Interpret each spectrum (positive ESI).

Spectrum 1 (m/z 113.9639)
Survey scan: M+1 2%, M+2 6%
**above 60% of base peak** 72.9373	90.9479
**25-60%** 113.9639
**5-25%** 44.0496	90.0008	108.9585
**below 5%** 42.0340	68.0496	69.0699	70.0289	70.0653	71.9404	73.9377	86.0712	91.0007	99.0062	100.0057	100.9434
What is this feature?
Probably not a sample metabolite as such: iron adduct ion, FeC2H4NO+. Estimated probability 0.97. Elutes at 2.4 min. Energy setting: 30.

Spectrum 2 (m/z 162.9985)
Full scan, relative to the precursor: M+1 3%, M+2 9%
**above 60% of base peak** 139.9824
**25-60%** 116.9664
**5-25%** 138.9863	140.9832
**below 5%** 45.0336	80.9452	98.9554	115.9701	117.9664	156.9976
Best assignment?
Reads as inorganic or metal-containing ion. Estimated probability 0.80. Elutes at 2.4 min. Energy setting: 30.

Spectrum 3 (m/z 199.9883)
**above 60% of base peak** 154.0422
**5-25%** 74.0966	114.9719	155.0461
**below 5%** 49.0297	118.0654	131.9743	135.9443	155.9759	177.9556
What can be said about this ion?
Probably not a sample metabolite as such: iron adduct ion, FeC5H8N2O3+. A better scan would help confirm this. Estimated probability 0.93. The spectrum may be mixed. Elutes at 2.4 min. Energy setting: 30.

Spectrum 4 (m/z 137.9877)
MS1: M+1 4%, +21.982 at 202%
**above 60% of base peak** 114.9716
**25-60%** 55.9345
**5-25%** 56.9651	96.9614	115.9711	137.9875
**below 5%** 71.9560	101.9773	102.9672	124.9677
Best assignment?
Reads as inorganic or metal-containing ion. Estimated probability 0.80. Elutes at 2.4 min. Energy setting: 30.

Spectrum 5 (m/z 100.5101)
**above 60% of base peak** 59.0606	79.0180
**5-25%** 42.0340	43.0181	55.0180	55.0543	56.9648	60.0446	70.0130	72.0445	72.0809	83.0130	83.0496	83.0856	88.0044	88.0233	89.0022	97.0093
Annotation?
Not annotated. Elutes at 2.4 min. Energy setting: 30.

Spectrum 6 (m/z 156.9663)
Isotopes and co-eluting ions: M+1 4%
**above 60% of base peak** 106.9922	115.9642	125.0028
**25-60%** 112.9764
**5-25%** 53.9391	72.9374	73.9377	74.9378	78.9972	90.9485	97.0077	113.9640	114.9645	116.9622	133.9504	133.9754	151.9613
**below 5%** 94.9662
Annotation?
Reads as inorganic or metal-containing ion. Estimated probability 0.80. Elutes at 2.4 min. Energy setting: 30.

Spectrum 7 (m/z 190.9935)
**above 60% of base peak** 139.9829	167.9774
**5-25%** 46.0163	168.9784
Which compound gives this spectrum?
Reads as inorganic or metal-containing ion. A better scan would help confirm this. Estimated probability 0.78. Elutes at 2.4 min. Energy setting: 30.

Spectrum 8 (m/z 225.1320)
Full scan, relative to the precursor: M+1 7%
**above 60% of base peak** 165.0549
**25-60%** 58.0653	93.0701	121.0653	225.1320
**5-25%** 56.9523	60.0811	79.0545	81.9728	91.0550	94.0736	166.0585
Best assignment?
Composition C12H18NO3+; not identified further. The selected precursor is its M+1 isotope peak. Estimated probability 0.98. Elutes at 2.4 min. Energy setting: 30.

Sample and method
Mass spectrometer: Thermo Orbitrap Exploris 120
Study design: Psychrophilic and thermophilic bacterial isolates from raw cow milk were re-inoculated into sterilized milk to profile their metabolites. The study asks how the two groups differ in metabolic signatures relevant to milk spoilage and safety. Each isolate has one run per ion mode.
Strain: isolate D73
Material: sterilized milk culture
Method: positive ion mode
Group: psychrophile
Treatment: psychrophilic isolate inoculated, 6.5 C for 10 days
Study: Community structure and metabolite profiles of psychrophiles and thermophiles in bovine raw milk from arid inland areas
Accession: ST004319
